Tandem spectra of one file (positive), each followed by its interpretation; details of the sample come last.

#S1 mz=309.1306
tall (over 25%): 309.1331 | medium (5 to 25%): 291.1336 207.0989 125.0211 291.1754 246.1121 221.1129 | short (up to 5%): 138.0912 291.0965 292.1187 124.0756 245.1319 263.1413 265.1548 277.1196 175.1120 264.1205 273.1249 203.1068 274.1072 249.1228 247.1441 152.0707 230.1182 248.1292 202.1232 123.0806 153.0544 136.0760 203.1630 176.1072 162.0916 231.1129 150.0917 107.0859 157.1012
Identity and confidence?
The ion is C14H22NaO6+. This ion alone may not settle the call. RT 3.3 min.

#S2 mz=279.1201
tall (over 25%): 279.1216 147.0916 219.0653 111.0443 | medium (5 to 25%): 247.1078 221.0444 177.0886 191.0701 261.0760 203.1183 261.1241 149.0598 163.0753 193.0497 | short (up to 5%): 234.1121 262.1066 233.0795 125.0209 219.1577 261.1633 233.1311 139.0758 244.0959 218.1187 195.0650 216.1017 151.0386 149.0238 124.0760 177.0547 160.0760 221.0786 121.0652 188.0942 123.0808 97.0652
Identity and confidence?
The ion is C13H20NaO5+. This ion alone may not settle the call. RT 3.3 min.

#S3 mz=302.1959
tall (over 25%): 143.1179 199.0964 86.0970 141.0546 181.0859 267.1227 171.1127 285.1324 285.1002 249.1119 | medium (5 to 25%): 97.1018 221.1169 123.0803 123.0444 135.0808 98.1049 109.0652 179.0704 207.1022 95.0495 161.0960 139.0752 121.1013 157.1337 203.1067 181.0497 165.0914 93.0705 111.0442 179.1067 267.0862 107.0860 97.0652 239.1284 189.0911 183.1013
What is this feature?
Best ion formula, uncertain: C15H28NO5+. RT 3.3 min.
Assigned peaks: m/z 239.1284 C13H19O4+; m/z 221.1169 C13H17O3+; m/z 207.1022 C12H15O3+; m/z 203.1067 C13H15O2+; m/z 199.0964 C10H15O4+; m/z 189.0911 C12H13O2+; m/z 183.1013 C10H15O3+; m/z 165.0914 C10H13O2+; m/z 161.0960 C11H13O+; m/z 141.0546 C7H9O3+; m/z 139.0752 C8H11O2+; m/z 135.0808 C9H11O+; m/z 123.0444 C7H7O2+; m/z 111.0442 C6H7O2+; m/z 109.0652 C7H9O+; m/z 107.0860 C8H11+; m/z 97.1018 C7H13+; m/z 97.0652 C6H9O+; m/z 95.0495 C6H7O+; m/z 93.0705 C7H9+; m/z 86.0970 C5H12N+

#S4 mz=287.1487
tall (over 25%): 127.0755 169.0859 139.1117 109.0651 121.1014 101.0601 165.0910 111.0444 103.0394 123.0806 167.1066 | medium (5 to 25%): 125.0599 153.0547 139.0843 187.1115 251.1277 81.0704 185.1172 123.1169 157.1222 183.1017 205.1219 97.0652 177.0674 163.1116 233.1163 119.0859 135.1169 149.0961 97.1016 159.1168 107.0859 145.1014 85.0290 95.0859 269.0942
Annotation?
Neutral losses: 2 H2O to 251.1277. Candidate ion formulas, none certain: C14H23O6+, score 0.90. The first would be C14H22O6 as [M+H]+. Assuming C14H23O6+: main product ions: 251.1277 C14H19O4+, 205.1219 C13H17O2+, 187.1115 C13H15O+, 185.1172 C10H17O3+, 183.1017 C10H15O3+, 169.0859 C9H13O3+, 167.1066 C10H15O2+, 165.0910 C10H13O2+, 163.1116 C11H15O+, 159.1168 C12H15+, 157.1222 C9H17O2+, 153.0547 C8H9O3+, 149.0961 C10H13O+, 145.1014 C11H13+, 139.1117 C9H15O+, 135.1169 C10H15+, 127.0755 C7H11O2+, 125.0599 C7H9O2+, 123.1169 C9H15+, 119.0859 C9H11+, 111.0444 C6H7O2+, 109.0651 C7H9O+, 107.0859 C8H11+, 103.0394 C4H7O3+, 101.0601 C5H9O2+, 97.1016 C7H13+, 97.0652 C6H9O+, 95.0859 C7H11+, 85.0290 C4H5O2+, 81.0704 C6H9+. RT 3.5 min.

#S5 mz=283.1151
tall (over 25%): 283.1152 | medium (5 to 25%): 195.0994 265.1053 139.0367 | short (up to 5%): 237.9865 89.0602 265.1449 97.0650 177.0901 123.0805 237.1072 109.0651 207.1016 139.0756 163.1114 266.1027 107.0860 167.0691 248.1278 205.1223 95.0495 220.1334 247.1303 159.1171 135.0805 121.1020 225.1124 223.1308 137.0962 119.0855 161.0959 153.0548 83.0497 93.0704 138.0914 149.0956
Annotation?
Best ion formula, uncertain: C12H20NaO6+. RT 3.7 min.
Assigned peaks: m/z 283.1152 C12H20NaO6+ (precursor); m/z 265.1053 C12H18NaO5+; m/z 225.1124 C12H17O4+; m/z 207.1016 C12H15O3+; m/z 195.0994 C9H16NaO3+; m/z 167.0691 C7H12NaO3+; m/z 163.1114 C11H15O+; m/z 161.0959 C11H13O+; m/z 153.0548 C8H9O3+; m/z 149.0956 C10H13O+; m/z 139.0756 C8H11O2+; m/z 139.0367 C5H8NaO3+; m/z 137.0962 C9H13O+; m/z 135.0805 C9H11O+; m/z 119.0855 C9H11+; m/z 109.0651 C7H9O+; m/z 107.0860 C8H11+; m/z 97.0650 C6H9O+; m/z 95.0495 C6H7O+; m/z 93.0704 C7H9+; m/z 89.0602 C4H9O2+; m/z 83.0497 C5H7O+

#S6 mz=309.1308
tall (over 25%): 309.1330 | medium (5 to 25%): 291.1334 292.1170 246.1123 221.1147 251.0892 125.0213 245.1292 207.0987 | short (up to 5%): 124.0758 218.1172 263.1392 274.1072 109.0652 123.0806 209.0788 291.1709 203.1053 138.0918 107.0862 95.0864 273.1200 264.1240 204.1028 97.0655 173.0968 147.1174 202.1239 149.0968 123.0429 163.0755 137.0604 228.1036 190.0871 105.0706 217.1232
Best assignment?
Small ions: 149.0968 C10H13O+, 147.1174 C11H15+, 138.0918 C8H12NO+, 137.0604 C8H9O2+, 124.0758 C7H10NO+, 109.0652 C7H9O+, 107.0862 C8H11+, 105.0706 C8H9+, 97.0655 C6H9O+. RT 3.8 min.

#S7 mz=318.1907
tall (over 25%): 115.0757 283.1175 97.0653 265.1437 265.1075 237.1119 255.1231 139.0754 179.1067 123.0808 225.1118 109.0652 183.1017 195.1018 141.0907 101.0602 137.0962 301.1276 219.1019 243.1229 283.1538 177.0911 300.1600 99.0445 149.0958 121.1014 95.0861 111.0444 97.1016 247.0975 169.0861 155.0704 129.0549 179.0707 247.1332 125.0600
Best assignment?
Best ion formula, uncertain: C15H28NO6+. RT 3.8 min.
Assigned peaks: m/z 283.1538 C15H23O5+; m/z 265.1437 C15H21O4+; m/z 255.1231 C13H19O5+; m/z 247.1332 C15H19O3+; m/z 243.1229 C12H19O5+; m/z 237.1119 C13H17O4+; m/z 225.1118 C12H17O4+; m/z 219.1019 C13H15O3+; m/z 183.1017 C10H15O3+; m/z 169.0861 C9H13O3+; m/z 155.0704 C8H11O3+; m/z 149.0958 C10H13O+; m/z 141.0907 C8H13O2+; m/z 139.0754 C8H11O2+; m/z 137.0962 C9H13O+; m/z 129.0549 C6H9O3+; m/z 125.0600 C7H9O2+; m/z 115.0757 C6H11O2+; m/z 111.0444 C6H7O2+; m/z 109.0652 C7H9O+; m/z 101.0602 C5H9O2+; m/z 99.0445 C5H7O2+; m/z 97.1016 C7H13+; m/z 97.0653 C6H9O+; m/z 95.0861 C7H11+

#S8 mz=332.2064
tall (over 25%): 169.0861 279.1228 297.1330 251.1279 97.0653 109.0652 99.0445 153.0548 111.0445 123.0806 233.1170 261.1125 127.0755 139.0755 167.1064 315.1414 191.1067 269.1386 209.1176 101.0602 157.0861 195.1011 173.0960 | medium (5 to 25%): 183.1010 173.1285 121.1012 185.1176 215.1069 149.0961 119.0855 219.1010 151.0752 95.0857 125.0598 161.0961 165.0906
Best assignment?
Best ion formula, uncertain: C16H30NO6+. This spectrum alone may not be enough to confirm it. RT 3.8 min.
Assigned peaks: m/z 269.1386 C14H21O5+; m/z 251.1279 C14H19O4+; m/z 233.1170 C14H17O3+; m/z 215.1069 C14H15O2+; m/z 185.1176 C10H17O3+; m/z 183.1010 C10H15O3+; m/z 173.0960 C12H13O+; m/z 169.0861 C9H13O3+; m/z 167.1064 C10H15O2+; m/z 165.0906 C10H13O2+; m/z 161.0961 C11H13O+; m/z 157.0861 C8H13O3+; m/z 153.0548 C8H9O3+; m/z 151.0752 C9H11O2+; m/z 149.0961 C10H13O+; m/z 139.0755 C8H11O2+; m/z 127.0755 C7H11O2+; m/z 125.0598 C7H9O2+; m/z 119.0855 C9H11+; m/z 111.0445 C6H7O2+; m/z 109.0652 C7H9O+; m/z 101.0602 C5H9O2+; m/z 99.0445 C5H7O2+; m/z 97.0653 C6H9O+; m/z 95.0857 C7H11+

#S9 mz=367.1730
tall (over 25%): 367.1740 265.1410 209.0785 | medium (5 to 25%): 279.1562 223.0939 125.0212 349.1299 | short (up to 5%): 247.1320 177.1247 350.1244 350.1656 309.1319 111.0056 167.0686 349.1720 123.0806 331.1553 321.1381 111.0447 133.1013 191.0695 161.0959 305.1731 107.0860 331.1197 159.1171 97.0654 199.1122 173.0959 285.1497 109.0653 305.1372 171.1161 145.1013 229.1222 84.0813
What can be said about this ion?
Best ion formula, uncertain: C17H28NaO7+. This spectrum alone may not be enough to confirm it. RT 3.9 min.
Assigned peaks: m/z 367.1740 C17H28NaO7+ (precursor); m/z 309.1319 C14H22NaO6+; m/z 265.1410 C13H22NaO4+; m/z 247.1320 C13H20NaO3+; m/z 223.0939 C10H16NaO4+; m/z 209.0785 C9H14NaO4+; m/z 177.1247 C10H18NaO+; m/z 167.0686 C7H12NaO3+; m/z 125.0212 C4H6NaO3+; m/z 111.0447 C6H7O2+; m/z 111.0056 C3H4NaO3+

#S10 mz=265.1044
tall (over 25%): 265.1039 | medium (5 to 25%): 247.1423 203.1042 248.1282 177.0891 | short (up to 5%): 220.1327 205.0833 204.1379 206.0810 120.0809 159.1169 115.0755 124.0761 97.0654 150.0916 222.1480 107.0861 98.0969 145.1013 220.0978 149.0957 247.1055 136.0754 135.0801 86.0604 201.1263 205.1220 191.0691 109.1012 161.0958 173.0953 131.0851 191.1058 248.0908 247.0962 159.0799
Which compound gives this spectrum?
Neutral losses: C2H4O2 to 205.0833, C2H2O3 to 191.1058. Small ions: 120.0809 C8H10N+, 115.0755 C6H11O2+, 109.1012 C8H13+, 107.0861 C8H11+, 97.0654 C6H9O+, 86.0604 C4H8NO+. Commonly read as 120.0809 (phenylalanine immonium), though other structures fit. RT 3.9 min.

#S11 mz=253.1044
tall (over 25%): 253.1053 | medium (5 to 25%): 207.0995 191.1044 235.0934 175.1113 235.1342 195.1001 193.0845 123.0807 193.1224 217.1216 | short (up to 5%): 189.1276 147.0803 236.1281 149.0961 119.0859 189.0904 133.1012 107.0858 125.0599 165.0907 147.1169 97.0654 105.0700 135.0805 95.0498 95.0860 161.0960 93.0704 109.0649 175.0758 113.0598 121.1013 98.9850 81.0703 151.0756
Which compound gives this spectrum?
Best ion formula, uncertain: C11H18NaO5+. RT 3.9 min.
Assigned peaks: m/z 253.1053 C11H18NaO5+ (precursor); m/z 207.0995 C10H16NaO3+; m/z 195.1001 C9H16NaO3+; m/z 193.0845 C9H14NaO3+; m/z 191.1044 C10H16NaO2+; m/z 175.0758 C11H11O2+; m/z 165.0907 C10H13O2+; m/z 161.0960 C11H13O+; m/z 151.0756 C9H11O2+; m/z 149.0961 C10H13O+; m/z 147.0803 C10H11O+; m/z 135.0805 C9H11O+; m/z 133.1012 C10H13+; m/z 125.0599 C7H9O2+; m/z 119.0859 C9H11+; m/z 113.0598 C6H9O2+; m/z 109.0649 C7H9O+; m/z 107.0858 C8H11+; m/z 105.0700 C8H9+; m/z 97.0654 C6H9O+; m/z 95.0860 C7H11+; m/z 95.0498 C6H7O+; m/z 93.0704 C7H9+; m/z 81.0703 C6H9+

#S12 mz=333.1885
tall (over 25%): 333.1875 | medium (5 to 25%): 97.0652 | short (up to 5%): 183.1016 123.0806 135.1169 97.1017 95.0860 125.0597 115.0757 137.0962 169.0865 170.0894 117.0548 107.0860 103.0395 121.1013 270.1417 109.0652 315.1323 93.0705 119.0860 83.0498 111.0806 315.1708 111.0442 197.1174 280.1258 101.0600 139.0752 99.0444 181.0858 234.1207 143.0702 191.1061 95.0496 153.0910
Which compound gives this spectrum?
Small ions: 137.0962 C9H13O+, 135.1169 C10H15+, 125.0597 C7H9O2+, 119.0860 C9H11+, 117.0548 C5H9O3+, 115.0757 C6H11O2+, 111.0806 C7H11O+, 111.0442 C6H7O2+, 109.0652 C7H9O+, 107.0860 C8H11+, 103.0395 C4H7O3+, 101.0600 C5H9O2+, 99.0444 C5H7O2+, 97.1017 C7H13+, 97.0652 C6H9O+, 95.0860 C7H11+, 93.0705 C7H9+, 83.0498 C5H7O+. RT 3.9 min.

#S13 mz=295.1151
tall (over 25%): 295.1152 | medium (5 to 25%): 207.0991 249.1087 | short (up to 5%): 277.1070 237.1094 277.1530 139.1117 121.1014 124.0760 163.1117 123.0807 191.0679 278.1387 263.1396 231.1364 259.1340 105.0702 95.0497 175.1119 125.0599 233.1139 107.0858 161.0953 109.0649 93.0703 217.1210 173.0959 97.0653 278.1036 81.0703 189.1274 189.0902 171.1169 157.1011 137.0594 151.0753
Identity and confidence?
Best ion formula, uncertain: C13H20NaO6+. RT 4.0 min.
Assigned peaks: m/z 295.1152 C13H20NaO6+ (precursor); m/z 237.1094 C11H18NaO4+; m/z 217.1210 C12H18NaO2+; m/z 207.0991 C10H16NaO3+; m/z 191.0679 C9H12NaO3+; m/z 175.1119 C12H15O+; m/z 173.0959 C12H13O+; m/z 163.1117 C11H15O+; m/z 157.1011 C12H13+; m/z 151.0753 C9H11O2+; m/z 139.1117 C9H15O+; m/z 137.0594 C8H9O2+; m/z 125.0599 C7H9O2+; m/z 109.0649 C7H9O+; m/z 107.0858 C8H11+; m/z 105.0702 C8H9+; m/z 97.0653 C6H9O+; m/z 95.0497 C6H7O+; m/z 93.0703 C7H9+; m/z 81.0703 C6H9+

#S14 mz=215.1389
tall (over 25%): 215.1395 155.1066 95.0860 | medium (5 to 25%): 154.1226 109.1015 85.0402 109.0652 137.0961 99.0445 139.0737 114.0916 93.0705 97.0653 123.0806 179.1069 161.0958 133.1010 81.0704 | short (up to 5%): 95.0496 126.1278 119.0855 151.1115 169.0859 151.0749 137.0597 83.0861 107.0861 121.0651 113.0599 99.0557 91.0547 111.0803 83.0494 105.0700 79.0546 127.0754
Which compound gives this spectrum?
Best ion formula, uncertain: C10H19N2O3+. RT 4.1 min.
Assigned peaks: m/z 215.1395 C10H19N2O3+ (precursor); m/z 169.0859 C9H13O3+; m/z 155.1066 C9H15O2+; m/z 154.1226 C9H16NO+; m/z 151.0749 C9H11O2+; m/z 137.0961 C9H13O+; m/z 137.0597 C8H9O2+; m/z 126.1278 C8H16N+; m/z 121.0651 C8H9O+; m/z 119.0855 C9H11+; m/z 114.0916 C6H12NO+; m/z 109.1015 C8H13+; m/z 109.0652 C7H9O+; m/z 107.0861 C8H11+; m/z 99.0445 C5H7O2+; m/z 97.0653 C6H9O+; m/z 95.0860 C7H11+; m/z 95.0496 C6H7O+; m/z 93.0705 C7H9+; m/z 85.0402 C3H5N2O+; m/z 83.0861 C6H11+; m/z 81.0704 C6H9+

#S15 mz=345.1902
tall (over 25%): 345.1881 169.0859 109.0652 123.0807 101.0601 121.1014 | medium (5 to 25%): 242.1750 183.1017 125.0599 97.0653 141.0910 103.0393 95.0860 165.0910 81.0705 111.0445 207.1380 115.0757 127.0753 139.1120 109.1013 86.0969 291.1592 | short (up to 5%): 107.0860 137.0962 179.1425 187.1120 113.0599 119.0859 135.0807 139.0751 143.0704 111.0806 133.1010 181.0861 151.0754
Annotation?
Candidate ion formulas, none certain: C17H29O7+, score 0.86. Assuming C17H29O7+: fragment formulas: 291.1592 C17H23O4+, 207.1380 C13H19O2+, 187.1120 C13H15O+, 183.1017 C10H15O3+, 181.0861 C10H13O3+, 179.1425 C12H19O+, 169.0859 C9H13O3+, 165.0910 C10H13O2+, 151.0754 C9H11O2+, 143.0704 C7H11O3+, 141.0910 C8H13O2+, 139.1120 C9H15O+, 139.0751 C8H11O2+, 137.0962 C9H13O+, 135.0807 C9H11O+, 133.1010 C10H13+, 127.0753 C7H11O2+, 125.0599 C7H9O2+, 119.0859 C9H11+, 115.0757 C6H11O2+, 113.0599 C6H9O2+, 111.0806 C7H11O+, 111.0445 C6H7O2+, 109.1013 C8H13+, 109.0652 C7H9O+, 107.0860 C8H11+, 103.0393 C4H7O3+, 101.0601 C5H9O2+, 97.0653 C6H9O+, 95.0860 C7H11+, 81.0705 C6H9+. RT 4.3 min.

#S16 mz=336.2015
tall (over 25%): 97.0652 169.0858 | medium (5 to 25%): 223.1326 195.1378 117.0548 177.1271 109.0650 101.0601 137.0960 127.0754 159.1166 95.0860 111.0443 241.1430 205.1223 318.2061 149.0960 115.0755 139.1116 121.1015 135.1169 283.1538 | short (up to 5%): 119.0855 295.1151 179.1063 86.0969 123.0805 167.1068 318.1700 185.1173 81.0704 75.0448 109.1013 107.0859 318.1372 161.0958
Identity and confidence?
C15H30NO7+; most likely C15H26O7 as [M+NH4]+. No structure assigned. RT 4.3 min.
Assigned peaks: m/z 283.1538 C15H23O5+; m/z 223.1326 C13H19O3+; m/z 205.1223 C13H17O2+; m/z 195.1378 C12H19O2+; m/z 179.1063 C11H15O2+; m/z 177.1271 C12H17O+; m/z 169.0858 C9H13O3+; m/z 159.1166 C12H15+; m/z 149.0960 C10H13O+; m/z 139.1116 C9H15O+; m/z 137.0960 C9H13O+; m/z 135.1169 C10H15+; m/z 127.0754 C7H11O2+; m/z 119.0855 C9H11+; m/z 117.0548 C5H9O3+; m/z 115.0755 C6H11O2+; m/z 111.0443 C6H7O2+; m/z 109.0650 C7H9O+; m/z 101.0601 C5H9O2+; m/z 97.0652 C6H9O+; m/z 95.0860 C7H11+

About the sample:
Source given for the study: environmental samples
Acquired on: Q Exactive
Preparation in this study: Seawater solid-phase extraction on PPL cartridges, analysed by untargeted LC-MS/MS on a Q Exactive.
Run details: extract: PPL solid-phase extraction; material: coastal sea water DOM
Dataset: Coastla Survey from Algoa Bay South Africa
